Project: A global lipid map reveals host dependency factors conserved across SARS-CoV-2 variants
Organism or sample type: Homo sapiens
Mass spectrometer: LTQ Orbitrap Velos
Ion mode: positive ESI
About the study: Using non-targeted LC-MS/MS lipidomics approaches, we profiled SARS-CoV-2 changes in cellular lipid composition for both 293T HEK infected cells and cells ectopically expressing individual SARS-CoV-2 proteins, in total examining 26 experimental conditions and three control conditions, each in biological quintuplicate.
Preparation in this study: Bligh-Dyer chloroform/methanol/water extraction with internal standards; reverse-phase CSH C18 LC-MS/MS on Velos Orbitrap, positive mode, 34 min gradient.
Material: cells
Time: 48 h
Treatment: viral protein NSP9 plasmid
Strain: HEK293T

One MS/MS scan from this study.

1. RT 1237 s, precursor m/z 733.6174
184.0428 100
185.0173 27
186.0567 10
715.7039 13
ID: Ion formula probably C41H84N2O6P+. What was isolated is the M+2 isotope of that ion.
